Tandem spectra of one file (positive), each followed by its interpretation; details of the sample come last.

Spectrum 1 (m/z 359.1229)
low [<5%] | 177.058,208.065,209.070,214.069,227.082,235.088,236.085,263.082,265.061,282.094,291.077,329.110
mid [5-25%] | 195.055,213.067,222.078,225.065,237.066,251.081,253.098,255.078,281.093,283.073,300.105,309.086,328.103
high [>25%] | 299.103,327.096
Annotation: Ion C18H19N2O6+, likely [M+H]+ of C18H18N2O6; structure open. Observed at 226 s.

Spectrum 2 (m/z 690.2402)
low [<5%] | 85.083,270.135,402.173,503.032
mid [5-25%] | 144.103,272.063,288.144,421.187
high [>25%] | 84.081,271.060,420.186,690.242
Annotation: Candidate ion formulas, none certain: C33H40NO15+, score 0.53. If C33H40NO15+: peaks explained: 420.186 C18H30NO10+, 288.144 C13H22NO6+, 271.060 C15H11O5+, 270.135 C13H20NO5+. Observed at 220 s.

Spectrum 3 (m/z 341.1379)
low [<5%] | 133.068,145.027,177.093,187.076 [C12H11O2+ loss of C8H10O3],199.073,203.074,232.090,264.074,276.075,279.102 [C18H15O3+ loss of C2H6O2]
mid [5-25%] | 122.037,138.065,175.074,177.055 [C10H9O3+ loss of C10H12O2],188.071,219.081 [C16H11O+ loss of C4H10O4],220.087,231.080 [C17H11O+ loss of C3H10O4],247.075 [C17H11O2+ loss of C3H10O3],248.083,251.109,271.058,277.088
high [>25%] | 137.060 [C8H9O2+]
Annotation: Best ion formula, uncertain: C20H21O5+. The call may need more than this one scan. Observed at 223 s.

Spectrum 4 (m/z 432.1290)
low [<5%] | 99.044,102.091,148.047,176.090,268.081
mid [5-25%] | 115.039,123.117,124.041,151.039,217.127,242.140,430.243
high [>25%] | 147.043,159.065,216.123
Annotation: Ion formula C21H22NO9+; adduct and structure open. A better scan would help confirm this. Observed at 220 s.

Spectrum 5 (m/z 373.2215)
low [<5%] | 81.069,93.070,139.115,145.050 [C6H9O4+],147.120,152.114,176.152,179.069
mid [5-25%] | 83.051,85.031,95.085 [C7H11+],107.085 [C8H11+],109.066 [C7H9O+],110.106,119.085,121.100,123.079,123.117 [C9H15+],133.101 [C10H13+],136.119,138.100,149.133 [C11H17+],151.112 [C10H15O+],153.129,165.164 [C12H21+],194.163,212.171
high [>25%] | 109.101 [C8H13+],135.116 [C10H15+],137.096 [C9H13O+],151.148 [C11H19+],175.148 [C13H19+ loss of C6H14O7],193.159 [C13H21O+ loss of C6H12O6],211.169 [C13H23O2+ loss of C6H10O5]
Annotation: Ion C19H33O7+, likely [M+H]+ of C19H32O7; structure open. Observed at 228 s.
Structure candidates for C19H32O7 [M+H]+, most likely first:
- 0.12 CC1=CC(=O)CC(C)(C)C1CCC(C)OC1OC(CO)C(O)C(O)C1O
- 0.88 something else

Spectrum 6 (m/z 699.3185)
low [<5%] | 127.038 [C6H7O3+],137.061 [C8H9O2+],161.130,163.070,175.073 [C9H12NaO2+],178.061,255.211 [C19H27+],279.039,357.195,359.218,364.096,375.210,391.180,391.214,395.156 [C16H27O11+],578.234,585.295,595.244,696.423,697.299
mid [5-25%] | 145.051,177.054 [C10H9O3+],347.092 [C21H15O5+],363.090 [C12H20NaO11+],366.108
high [>25%] | 365.106 [C12H22NaO11+],699.320 [precursor]
Annotation: Ion C32H52NaO15+, likely [M+Na]+ of C32H52O15; structure open. This ion alone may not settle the call. Observed at 244 s.

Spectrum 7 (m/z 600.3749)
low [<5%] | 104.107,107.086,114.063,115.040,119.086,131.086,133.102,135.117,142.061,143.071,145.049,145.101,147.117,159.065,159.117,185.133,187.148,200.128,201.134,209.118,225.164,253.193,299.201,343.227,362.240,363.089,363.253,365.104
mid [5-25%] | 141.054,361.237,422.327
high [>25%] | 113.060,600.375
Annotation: Fragments with one fitting formula: 145.101 C11H13+, 133.102 C10H13+, 113.060 C6H9O2+, 107.086 C8H11+, 104.107 C5H14NO+. Observed at 228 s.

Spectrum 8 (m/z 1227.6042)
low [<5%] | 91.040 [C3H7O3+],146.053,275.227,285.257 [C21H33+],400.328,415.324,417.272,487.166 [C18H31O15+],581.395
mid [5-25%] | 85.028 [C4H5O2+],97.030,115.075 [C6H11O2+],127.039 [C6H7O3+],164.064,167.107 [C10H15O2+],256.214,274.225,289.092 [C12H17O8+],326.115,399.326 [C27H43O2+],418.339,436.277,580.393,741.444 [C39H65O13+],742.448
high [>25%] | 145.049 [C6H9O4+],163.060 [C6H11O5+],255.211 [C19H27+],273.221 [C19H29O+],325.113 [C12H21O10+],417.337 [C27H45O3+],435.273 [C25H39O6+],579.389,1227.604 [precursor]
Annotation: [M+H-H2O]+ of C57H96O29; a weak lead is CC(CCC1(O)OC2CC3C4CCC5CC(OC6OC(CO)C(OC7OC(CO)C(O)C(OC8OC(CO)C(O)C(O)C8O)C7OC7OC(CO)C(O)C(O)C7O)C(O)C6O)CCC5(C)C4CCC3(C)C2C1C)COC1OC(CO)C(O)C(O)C1O or something close to it. Observed at 250 s.

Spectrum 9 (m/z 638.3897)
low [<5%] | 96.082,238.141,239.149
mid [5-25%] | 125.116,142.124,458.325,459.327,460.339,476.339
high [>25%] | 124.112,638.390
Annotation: Candidate ion formulas, none certain: C34H56NO10+, score 0.85. If C34H56NO10+: fragment formulas: 476.339 C28H46NO5+, 142.124 C8H16NO+, 124.112 C8H14N+, 96.082 C6H10N+. Observed at 236 s.

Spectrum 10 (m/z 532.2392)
low [<5%] | 81.034 [C5H5O+],107.031,207.065,232.059,270.083,431.140,530.194
mid [5-25%] | 85.029 [C4H5O2+],97.029 [C5H5O2+],109.029 [C6H5O2+],125.042,127.039 [C6H7O3+],251.073,269.084,286.091,287.055 [C15H11O6+],430.134 [C18H24NO11+ loss of C6H14O],529.189
high [>25%] | 106.029 [C6H4NO+],124.040 [C6H6NO2+],250.071 [C12H12NO5+],268.082 [C12H14NO6+]
Annotation: Ion C24H38NO12+, likely [M+H]+ of C24H37NO12; structure open. Observed at 234 s.

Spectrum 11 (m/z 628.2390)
low [<5%] | 131.049,138.063,164.080,201.090,250.071 [C12H12NO5+]
mid [5-25%] | 124.040 [C6H6NO2+],176.079,268.081 [C12H14NO6+],325.143 [C20H21O4+],343.154 [C20H23O5+]
high [>25%] | 137.060 [C8H9O2+],163.076 [C10H11O2+],175.075 [C11H11O2+]
Annotation: Ion C32H38NO12+, likely [M+H]+ of C32H37NO12; structure open. Observed at 218 s.

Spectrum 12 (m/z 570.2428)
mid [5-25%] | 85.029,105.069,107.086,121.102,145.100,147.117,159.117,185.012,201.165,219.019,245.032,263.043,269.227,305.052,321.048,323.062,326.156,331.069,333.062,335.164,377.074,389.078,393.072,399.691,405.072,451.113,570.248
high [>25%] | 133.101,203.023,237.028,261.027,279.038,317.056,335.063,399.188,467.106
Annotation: Fragments with one fitting formula: 159.117 C12H15+, 147.117 C11H15+, 133.101 C10H13+, 107.086 C8H11+. Observed at 245 s.

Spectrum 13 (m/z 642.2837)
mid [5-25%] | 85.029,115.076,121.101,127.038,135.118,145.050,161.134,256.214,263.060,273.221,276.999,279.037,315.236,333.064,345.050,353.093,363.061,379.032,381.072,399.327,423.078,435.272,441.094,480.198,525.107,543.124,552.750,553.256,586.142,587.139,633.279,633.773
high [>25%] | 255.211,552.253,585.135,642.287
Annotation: Fragments with one fitting formula: 121.101 C9H13+, 115.076 C6H11O2+, 85.029 C4H5O2+. Observed at 249 s.

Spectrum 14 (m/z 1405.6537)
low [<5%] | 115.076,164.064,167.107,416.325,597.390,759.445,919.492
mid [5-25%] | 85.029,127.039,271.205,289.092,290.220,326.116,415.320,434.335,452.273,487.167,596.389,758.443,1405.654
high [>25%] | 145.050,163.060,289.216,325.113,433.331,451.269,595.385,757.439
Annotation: Fragments with one fitting formula: 145.050 C6H9O4+, 127.039 C6H7O3+. Observed at 230 s.

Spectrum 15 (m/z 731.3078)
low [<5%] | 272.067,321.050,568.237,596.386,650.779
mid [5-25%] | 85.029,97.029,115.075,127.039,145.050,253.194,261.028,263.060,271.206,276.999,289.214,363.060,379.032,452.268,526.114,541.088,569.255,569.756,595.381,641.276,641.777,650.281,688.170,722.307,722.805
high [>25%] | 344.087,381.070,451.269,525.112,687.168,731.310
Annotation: Losses from the precursor: C6H10O5 to 569.255. Fragments with one fitting formula: 127.039 C6H7O3+, 115.075 C6H11O2+, 97.029 C5H5O2+. Observed at 229 s.

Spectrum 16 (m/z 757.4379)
low [<5%] | 97.065,109.064 [C7H9O+],109.100,147.119,149.133 [C11H17+],255.210,273.219,301.257,397.309 [C27H41O2+],433.333 [C27H45O4+],597.392
mid [5-25%] | 85.030,91.040,97.030,115.075 [C6H11O2+],127.038 [C6H7O3+],145.049 [C6H9O4+],161.132 [C12H17+],163.060 [C6H11O5+],167.107 [C10H15O2+],254.198,271.062,272.209,290.218,453.277,596.387
high [>25%] | 253.195 [C19H25+],271.206 [C19H27O+],289.216 [C19H29O2+],451.270 [C25H39O7+],452.272,595.384 [C33H55O9+ loss of C6H10O5],757.436 [precursor]
Annotation: [M+H]+ of C39H64O14; a weak lead is CC1CCC2(OC1)OC1CC3C4CC(OC5OC(CO)C(OC6OC(CO)C(O)C(O)C6O)C(O)C5O)C5CC(O)CCC5(C)C4CCC3(C)C1C2C or something close to it. Observed at 230 s.

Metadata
Source given for the study: food metagenome
Instrument: maXis
Preparation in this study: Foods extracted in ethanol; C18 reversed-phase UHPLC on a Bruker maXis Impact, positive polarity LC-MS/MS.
Material: food
Method: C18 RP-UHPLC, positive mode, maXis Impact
Extract: ethanol
Dose: 10x dilution
Data set: FOOD Project - Plate 1
